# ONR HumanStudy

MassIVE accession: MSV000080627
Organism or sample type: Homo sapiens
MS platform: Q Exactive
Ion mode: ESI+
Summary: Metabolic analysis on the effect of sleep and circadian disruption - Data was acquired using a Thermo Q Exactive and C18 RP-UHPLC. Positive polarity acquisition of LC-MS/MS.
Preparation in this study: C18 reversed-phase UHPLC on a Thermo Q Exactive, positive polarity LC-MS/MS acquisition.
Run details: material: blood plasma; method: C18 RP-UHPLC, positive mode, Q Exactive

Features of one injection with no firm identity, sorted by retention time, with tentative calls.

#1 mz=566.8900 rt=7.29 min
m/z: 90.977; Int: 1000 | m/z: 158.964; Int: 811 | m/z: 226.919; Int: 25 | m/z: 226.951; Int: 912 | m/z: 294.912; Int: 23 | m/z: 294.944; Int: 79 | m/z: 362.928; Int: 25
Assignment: Likely inorganic or metal-containing ion.

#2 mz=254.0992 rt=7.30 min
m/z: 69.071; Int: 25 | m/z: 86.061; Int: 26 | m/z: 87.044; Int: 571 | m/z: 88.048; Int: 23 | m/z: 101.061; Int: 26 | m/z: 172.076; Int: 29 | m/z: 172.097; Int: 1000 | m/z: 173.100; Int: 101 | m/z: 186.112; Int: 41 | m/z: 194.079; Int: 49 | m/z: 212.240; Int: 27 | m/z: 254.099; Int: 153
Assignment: Peaks explained: 194.079 C8H13NNaO3+, 186.112 C9H16NO3+, 172.097 C8H14NO3+, 87.044 C4H7O2+. [M+Na]+ of C10H17NO5; best candidate, uncertain: 2-[acetyl(2-acetyloxyethyl)amino]ethyl acetate, CC(=O)OCCN(CCOC(C)=O)C(C)=O. Likely class: Carboxylic acids and derivatives.
Ranked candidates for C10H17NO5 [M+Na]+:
2-[acetyl(2-acetyloxyethyl)amino]ethyl acetate, CC(=O)OCCN(CCOC(C)=O)C(C)=O, p=65%
something else, p=35%

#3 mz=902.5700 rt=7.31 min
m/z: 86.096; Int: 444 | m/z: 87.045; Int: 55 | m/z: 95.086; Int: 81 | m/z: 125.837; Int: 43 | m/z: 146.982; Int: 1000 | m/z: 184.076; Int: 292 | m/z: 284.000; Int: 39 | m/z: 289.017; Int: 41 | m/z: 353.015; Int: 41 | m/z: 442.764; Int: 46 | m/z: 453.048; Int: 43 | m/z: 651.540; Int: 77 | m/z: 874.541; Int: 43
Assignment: Low-mass fragments fit 95.086 C7H11+, 87.045 C4H7O2+, 86.096 C5H12N+. Often a marker: 86.096 (leucine or isoleucine immonium); isomers are possible.

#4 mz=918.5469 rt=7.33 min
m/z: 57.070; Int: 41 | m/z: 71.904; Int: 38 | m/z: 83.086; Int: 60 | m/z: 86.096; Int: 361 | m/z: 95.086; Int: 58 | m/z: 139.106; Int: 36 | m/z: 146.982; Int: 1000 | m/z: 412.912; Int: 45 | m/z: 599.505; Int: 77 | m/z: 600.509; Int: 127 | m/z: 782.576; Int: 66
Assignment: Low-mass fragments fit 95.086 C7H11+, 86.096 C5H12N+, 83.086 C6H11+. Often a marker: 86.096 (leucine or isoleucine immonium); isomers are possible.

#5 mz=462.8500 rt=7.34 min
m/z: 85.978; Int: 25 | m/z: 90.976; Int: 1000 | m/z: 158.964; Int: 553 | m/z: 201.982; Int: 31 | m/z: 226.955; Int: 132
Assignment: Probably not a sample metabolite as such: salt cluster ion, C4H8O10Cl2Na6K+.

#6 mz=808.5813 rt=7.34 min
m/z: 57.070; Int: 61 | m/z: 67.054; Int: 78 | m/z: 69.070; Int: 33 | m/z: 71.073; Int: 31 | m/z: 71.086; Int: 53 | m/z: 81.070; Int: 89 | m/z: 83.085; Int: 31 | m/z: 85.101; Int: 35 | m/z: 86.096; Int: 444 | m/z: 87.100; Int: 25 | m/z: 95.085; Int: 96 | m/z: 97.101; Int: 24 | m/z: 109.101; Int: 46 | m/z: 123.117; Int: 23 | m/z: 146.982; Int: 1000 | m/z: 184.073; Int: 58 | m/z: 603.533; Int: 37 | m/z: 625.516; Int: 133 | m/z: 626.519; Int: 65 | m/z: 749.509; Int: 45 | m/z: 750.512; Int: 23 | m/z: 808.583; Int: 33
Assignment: Peaks explained: 146.982 C2H5NaO4P+, 95.085 C7H11+, 86.096 C5H12N+, 81.070 C6H9+, 67.054 C5H7+, 57.070 C4H9+. Ion C44H84NNaO8P+, likely [M+Na]+ of C44H84NO8P; structure open. Likely class: Glycerophospholipids.

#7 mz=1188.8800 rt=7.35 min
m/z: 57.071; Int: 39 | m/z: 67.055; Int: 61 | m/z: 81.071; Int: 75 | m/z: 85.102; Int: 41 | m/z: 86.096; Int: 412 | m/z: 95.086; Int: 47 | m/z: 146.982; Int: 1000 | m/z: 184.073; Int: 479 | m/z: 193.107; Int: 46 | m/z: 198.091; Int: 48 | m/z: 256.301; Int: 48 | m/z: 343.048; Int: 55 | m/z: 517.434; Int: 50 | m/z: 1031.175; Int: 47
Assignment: Low-mass fragments fit 86.096 C5H12N+, 81.071 C6H9+, 67.055 C5H7+.

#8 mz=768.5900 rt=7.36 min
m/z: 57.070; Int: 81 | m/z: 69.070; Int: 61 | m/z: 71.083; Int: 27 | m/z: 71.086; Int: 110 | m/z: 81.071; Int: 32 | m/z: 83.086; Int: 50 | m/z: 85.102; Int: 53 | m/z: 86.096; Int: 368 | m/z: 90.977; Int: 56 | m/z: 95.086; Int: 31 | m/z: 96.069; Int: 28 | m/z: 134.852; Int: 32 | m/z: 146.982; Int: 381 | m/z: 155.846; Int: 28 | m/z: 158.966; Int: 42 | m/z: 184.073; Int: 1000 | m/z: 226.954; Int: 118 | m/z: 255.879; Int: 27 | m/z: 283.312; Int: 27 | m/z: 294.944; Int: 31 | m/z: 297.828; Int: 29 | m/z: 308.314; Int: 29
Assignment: Likely the lipid PC O-36:4 (C44H82NO7P, [M+H]+).

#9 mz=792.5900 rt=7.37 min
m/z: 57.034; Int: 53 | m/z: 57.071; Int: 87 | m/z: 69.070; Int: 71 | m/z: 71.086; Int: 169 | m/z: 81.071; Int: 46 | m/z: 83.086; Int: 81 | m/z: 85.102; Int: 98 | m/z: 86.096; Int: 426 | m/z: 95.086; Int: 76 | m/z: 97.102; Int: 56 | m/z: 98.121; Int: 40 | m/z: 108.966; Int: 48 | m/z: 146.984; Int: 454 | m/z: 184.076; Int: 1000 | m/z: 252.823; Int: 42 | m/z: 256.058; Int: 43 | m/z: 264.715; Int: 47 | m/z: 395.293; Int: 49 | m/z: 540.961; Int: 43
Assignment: Fragment formulas: 184.076 C12H10NO+, 146.984 C4H4O4P+, 86.096 C5H12N+. Likely the lipid PC O-38:6 (C46H82NO7P, [M+H]+).

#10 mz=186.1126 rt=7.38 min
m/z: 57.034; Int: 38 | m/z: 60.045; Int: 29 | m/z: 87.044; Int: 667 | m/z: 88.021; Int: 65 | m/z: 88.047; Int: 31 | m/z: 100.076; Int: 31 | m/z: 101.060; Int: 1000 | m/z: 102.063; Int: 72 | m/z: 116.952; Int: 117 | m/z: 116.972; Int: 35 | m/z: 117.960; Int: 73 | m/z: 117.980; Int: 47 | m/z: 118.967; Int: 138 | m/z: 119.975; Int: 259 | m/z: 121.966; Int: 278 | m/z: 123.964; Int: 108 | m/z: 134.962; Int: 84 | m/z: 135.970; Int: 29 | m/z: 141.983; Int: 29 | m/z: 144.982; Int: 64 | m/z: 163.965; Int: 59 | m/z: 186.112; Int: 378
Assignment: Fragment formulas: 101.060 C5H9O2+, 87.044 C4H7O2+. Best ion formula, uncertain: C9H16NO3+.

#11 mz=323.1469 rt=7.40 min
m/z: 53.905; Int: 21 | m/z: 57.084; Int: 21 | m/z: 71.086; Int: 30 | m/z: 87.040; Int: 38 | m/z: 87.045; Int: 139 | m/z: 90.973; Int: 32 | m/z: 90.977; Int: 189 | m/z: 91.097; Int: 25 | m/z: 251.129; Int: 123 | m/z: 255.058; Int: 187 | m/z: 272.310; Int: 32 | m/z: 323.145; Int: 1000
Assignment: Low-mass fragments fit 87.045 C4H7O2+, 71.086 C5H11+.

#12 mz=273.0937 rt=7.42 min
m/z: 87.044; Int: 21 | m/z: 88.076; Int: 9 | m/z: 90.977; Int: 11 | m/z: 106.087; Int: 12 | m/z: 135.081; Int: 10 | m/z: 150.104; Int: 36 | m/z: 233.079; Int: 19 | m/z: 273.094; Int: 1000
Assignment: Low-mass fragments fit 135.081 C9H11O+, 87.044 C4H7O2+.

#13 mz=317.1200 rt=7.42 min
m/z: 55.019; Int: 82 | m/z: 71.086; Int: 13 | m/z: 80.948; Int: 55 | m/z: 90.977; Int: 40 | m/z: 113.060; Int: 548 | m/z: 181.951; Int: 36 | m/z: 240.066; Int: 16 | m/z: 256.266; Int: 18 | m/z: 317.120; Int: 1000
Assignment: Ion C12H22NaO8+, likely [M+Na]+ of C12H22O8; structure open. Another ion of the same compound would help confirm this.

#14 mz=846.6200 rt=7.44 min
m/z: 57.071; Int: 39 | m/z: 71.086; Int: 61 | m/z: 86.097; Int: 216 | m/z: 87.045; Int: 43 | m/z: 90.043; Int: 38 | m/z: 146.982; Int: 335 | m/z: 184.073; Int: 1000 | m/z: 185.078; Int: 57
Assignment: Low-mass fragments fit 86.097 C5H12N+, 71.086 C5H11+.

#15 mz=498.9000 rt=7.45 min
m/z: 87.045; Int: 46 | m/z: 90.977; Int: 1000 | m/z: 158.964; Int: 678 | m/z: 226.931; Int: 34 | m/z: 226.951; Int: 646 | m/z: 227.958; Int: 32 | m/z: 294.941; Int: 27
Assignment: Probably not a sample metabolite as such: salt cluster ion, C7H3O10F6Na6+.

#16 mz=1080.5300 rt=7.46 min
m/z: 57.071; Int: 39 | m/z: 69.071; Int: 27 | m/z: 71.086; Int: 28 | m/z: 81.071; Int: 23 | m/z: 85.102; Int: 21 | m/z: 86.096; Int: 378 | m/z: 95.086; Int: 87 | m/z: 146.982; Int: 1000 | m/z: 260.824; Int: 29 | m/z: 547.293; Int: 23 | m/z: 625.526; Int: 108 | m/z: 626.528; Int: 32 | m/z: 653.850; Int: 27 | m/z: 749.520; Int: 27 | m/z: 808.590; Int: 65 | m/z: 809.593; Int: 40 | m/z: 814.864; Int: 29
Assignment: Low-mass fragments fit 95.086 C7H11+, 86.096 C5H12N+. Often a marker: 86.096 (leucine or isoleucine immonium); isomers are possible.

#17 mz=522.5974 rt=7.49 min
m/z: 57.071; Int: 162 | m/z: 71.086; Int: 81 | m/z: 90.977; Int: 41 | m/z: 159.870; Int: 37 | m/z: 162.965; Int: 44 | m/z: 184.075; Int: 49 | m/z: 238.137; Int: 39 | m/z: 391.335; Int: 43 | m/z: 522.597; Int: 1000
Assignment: Low-mass fragments fit 71.086 C5H11+, 57.071 C4H9+.

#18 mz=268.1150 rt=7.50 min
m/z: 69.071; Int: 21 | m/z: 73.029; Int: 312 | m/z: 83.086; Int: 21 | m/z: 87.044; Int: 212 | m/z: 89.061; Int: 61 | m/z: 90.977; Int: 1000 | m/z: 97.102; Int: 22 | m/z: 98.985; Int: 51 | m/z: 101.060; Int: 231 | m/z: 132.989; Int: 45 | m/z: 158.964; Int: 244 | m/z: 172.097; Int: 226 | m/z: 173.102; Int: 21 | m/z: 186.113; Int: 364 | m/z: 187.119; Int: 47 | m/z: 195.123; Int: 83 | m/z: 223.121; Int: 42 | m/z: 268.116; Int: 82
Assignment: Low-mass fragments fit 89.061 C4H9O2+, 87.044 C4H7O2+, 73.029 C3H5O2+.

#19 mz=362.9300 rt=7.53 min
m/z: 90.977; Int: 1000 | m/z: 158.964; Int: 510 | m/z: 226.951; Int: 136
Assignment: Probably not a sample metabolite as such: salt cluster ion, C2H9O10SNa6+.

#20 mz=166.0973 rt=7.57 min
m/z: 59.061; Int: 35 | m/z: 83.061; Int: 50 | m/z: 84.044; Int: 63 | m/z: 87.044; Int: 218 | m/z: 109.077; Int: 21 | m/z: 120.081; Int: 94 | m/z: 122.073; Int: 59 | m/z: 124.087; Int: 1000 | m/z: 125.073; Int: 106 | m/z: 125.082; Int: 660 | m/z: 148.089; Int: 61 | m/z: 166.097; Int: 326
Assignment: Precursor loses C2H2O to 124.087. Peaks explained: 124.087 C6H10N3+, 84.044 C4H6NO+, 83.061 C4H7N2+. Ion C8H12N3O+, likely [M+H]+ of C8H11N3O; structure open.
Ranked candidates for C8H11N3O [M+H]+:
N-(2,5-dimethylpyrimidin-4-yl)acetamide, CC(=O)Nc1nc(C)ncc1C (in silico), p=9%
CC(=O)Nc1cnc(C)nc1C (in silico), p=4%
CC(=O)Nc1nc(C)cnc1C (in silico), p=4%
something else, p=83%

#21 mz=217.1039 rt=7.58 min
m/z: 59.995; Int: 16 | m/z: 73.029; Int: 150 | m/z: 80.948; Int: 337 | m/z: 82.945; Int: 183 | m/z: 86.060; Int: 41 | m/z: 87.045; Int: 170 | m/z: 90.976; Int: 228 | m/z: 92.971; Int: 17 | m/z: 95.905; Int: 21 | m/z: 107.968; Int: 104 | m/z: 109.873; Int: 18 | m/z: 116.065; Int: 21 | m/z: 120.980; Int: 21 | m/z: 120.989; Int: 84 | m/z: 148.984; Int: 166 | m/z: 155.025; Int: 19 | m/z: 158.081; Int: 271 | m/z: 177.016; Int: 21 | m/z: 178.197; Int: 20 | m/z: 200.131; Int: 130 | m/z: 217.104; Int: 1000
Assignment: Likely inorganic or metal-containing ion. This scan alone may not settle the call.

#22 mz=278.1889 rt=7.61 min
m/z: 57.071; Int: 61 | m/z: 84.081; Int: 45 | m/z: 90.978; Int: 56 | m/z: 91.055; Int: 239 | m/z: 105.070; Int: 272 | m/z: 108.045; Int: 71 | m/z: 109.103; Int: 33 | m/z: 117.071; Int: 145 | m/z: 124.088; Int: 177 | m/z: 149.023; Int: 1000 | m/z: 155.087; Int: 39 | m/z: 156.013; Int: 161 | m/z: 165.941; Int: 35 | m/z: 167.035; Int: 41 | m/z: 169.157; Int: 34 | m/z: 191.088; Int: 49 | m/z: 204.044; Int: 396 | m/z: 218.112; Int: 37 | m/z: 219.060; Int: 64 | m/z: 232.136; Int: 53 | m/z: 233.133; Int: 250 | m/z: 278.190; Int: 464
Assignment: Fragment formulas: 233.133 C18H17+, 105.070 C8H9+. The ion is C20H24N+. Some main peaks are unassigned, so the spectrum may be mixed.
